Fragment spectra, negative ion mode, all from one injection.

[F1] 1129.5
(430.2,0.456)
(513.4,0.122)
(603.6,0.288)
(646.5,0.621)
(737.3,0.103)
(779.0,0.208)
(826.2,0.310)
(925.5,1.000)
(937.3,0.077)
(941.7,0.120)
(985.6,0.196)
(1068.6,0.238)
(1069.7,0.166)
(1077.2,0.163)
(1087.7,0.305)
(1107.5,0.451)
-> Tentative composition C55H85O24-. A better scan would help confirm this. tR 61.9 min. CE 35.

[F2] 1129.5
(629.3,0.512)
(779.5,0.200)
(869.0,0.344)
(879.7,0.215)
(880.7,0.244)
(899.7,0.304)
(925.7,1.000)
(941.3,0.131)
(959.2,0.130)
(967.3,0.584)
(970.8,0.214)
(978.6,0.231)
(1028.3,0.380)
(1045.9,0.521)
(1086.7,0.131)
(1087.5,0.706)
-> Tentative composition C55H85O24-. tR 61.9 min. CE 35.

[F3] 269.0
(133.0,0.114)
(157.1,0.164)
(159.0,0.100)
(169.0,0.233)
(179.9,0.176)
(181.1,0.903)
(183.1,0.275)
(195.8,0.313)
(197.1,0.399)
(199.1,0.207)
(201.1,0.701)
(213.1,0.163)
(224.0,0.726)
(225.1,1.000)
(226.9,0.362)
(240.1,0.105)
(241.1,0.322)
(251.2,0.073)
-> Tentative composition C15H9O5-. A better scan would help confirm this. tR 62.6 min. CE 35.

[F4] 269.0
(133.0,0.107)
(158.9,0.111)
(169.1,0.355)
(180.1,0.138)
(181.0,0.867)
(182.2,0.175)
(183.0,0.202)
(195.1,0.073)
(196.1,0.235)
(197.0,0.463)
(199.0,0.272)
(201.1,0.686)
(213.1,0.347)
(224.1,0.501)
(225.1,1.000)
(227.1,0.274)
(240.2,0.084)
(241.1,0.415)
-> Tentative composition C15H9O5-. A better scan would help confirm this. tR 62.6 min. CE 35.

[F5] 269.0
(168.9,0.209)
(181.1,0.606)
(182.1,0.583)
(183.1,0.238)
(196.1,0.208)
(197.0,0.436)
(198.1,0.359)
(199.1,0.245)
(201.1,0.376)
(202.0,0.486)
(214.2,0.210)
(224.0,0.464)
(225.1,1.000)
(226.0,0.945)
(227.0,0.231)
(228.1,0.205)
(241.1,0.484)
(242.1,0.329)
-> Tentative composition C15H9O5-. A better scan would help confirm this. tR 62.7 min. CE 35.

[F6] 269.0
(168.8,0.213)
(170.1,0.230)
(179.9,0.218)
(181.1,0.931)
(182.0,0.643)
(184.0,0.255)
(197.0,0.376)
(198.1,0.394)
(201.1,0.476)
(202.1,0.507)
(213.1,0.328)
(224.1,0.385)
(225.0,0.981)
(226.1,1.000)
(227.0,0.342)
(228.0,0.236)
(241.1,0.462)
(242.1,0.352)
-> Tentative composition C15H9O5-. A better scan would help confirm this. tR 62.7 min. CE 35.

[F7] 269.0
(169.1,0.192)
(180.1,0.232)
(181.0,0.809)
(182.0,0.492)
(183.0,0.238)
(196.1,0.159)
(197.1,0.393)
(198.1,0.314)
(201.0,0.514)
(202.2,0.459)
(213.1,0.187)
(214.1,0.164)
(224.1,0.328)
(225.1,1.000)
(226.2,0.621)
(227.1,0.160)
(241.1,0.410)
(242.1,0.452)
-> Tentative composition C15H9O5-. A better scan would help confirm this. tR 62.8 min. CE 35.

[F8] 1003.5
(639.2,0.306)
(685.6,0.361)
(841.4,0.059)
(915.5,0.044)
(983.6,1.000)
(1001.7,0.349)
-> Tentative composition C49H79O21-. A better scan would help confirm this. tR 64.4 min. CE 35.

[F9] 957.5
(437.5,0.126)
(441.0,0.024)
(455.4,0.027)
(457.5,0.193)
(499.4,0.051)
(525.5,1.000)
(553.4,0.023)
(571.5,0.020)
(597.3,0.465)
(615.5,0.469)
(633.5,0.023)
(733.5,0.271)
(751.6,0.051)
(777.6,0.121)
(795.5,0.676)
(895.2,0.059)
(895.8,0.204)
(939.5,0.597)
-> Tentative composition C48H77O19-. tR 64.4 min. CE 35.

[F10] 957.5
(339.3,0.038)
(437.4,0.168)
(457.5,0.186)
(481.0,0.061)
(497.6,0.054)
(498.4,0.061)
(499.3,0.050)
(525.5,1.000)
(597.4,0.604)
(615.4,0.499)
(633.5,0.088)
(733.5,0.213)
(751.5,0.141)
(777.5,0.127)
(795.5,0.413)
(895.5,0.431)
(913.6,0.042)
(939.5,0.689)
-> Tentative composition C48H77O19-. This ion alone may not settle the call. tR 64.5 min. CE 35.

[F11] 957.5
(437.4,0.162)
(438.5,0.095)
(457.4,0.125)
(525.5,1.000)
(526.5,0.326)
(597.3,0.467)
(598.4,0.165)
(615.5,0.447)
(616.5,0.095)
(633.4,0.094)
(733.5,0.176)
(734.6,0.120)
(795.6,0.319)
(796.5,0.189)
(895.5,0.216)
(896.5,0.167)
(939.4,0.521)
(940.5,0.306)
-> Tentative composition C48H77O19-. This ion alone may not settle the call. tR 64.5 min. CE 35.

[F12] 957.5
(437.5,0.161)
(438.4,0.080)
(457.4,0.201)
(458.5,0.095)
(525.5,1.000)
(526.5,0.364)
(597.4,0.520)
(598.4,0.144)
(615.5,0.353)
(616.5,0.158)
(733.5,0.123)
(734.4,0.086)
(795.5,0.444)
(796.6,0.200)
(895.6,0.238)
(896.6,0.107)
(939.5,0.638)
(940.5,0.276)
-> Tentative composition C48H77O19-. This ion alone may not settle the call. tR 64.6 min. CE 35.

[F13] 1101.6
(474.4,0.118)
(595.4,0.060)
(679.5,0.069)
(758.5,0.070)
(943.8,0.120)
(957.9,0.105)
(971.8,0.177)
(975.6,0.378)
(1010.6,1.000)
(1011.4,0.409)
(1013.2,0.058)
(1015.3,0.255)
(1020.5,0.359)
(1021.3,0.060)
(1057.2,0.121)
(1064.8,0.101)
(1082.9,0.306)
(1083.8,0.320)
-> Tentative composition C54H85O23-. tR 64.6 min. CE 35.

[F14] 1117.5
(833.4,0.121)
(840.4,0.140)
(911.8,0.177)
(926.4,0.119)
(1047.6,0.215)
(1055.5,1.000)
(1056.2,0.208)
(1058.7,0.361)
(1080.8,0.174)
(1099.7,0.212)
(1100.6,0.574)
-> Tentative composition C54H85O24-. tR 64.9 min. CE 35.

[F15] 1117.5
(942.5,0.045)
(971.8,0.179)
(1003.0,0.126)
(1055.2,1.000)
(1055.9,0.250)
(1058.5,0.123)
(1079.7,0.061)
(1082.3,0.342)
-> Tentative composition C54H85O24-. tR 65.0 min. CE 35.

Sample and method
Listed for the study as a whole: food metagenome, blank sample
MS platform: LTQ-FT (Thermo Fisher Scientific)
Sample metadata: food: Tofu; organism: food metagenome
Title: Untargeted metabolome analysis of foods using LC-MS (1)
